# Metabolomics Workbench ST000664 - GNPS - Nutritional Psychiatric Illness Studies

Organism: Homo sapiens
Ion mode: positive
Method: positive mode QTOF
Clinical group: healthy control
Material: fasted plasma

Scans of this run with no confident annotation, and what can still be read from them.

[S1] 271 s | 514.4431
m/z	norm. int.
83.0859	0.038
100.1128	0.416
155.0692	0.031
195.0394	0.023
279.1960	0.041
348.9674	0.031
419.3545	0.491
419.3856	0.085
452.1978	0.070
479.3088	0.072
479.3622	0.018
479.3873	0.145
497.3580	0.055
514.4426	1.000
Formula candidates: C30H60NO5+ (55% of fragment height). Assuming C30H60NO5+: peaks explained: 419.3856 C28H51O2+, 419.3545 C27H47O3+, 279.1960 C17H27O3+, 155.0692 C8H11O3+, 83.0859 C6H11+.

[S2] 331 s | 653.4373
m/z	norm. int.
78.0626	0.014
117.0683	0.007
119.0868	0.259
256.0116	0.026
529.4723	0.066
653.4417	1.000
Best ion formula, uncertain: C40H61O7+. Another ion of the same compound would help confirm this. Confidence 0.84.
Assigned peaks: 653.4417 C40H61O7+ precursor | 119.0868 C9H11+

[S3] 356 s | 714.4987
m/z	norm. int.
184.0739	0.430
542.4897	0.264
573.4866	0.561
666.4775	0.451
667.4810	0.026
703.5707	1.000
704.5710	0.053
Best ion formula, uncertain: C39H73NO8P+. This scan alone may not settle the call.

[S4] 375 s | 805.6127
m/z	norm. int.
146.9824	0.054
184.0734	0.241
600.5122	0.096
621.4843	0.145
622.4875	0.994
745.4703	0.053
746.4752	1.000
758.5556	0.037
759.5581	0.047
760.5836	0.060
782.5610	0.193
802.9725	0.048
Best ion formula, uncertain: C45H87N2NaO6P+. Another ion of the same compound would help confirm this.

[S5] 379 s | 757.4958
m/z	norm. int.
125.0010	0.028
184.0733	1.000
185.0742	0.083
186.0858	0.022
Formula candidates: C39H75NaO10P+ (100% of fragment height).

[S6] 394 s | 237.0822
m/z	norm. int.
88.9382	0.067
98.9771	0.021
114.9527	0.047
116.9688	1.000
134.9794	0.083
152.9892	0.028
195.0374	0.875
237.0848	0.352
Reads as calcium adduct ion (CaC8H21O3S+). Confidence 0.93.

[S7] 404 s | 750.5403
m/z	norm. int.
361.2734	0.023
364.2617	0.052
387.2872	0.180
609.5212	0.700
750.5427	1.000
Composition C43H77NO7P+; not identified further.

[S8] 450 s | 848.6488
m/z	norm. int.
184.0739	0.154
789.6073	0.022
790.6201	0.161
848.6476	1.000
Likely the lipid PC O-42:6 (C50H90NO7P, [M+H]+). Another ion of the same compound would help confirm this. Confidence 0.76.
Assigned peaks: 848.6476 C50H91NO7P+ precursor | 184.0739 C5H15NO4P+
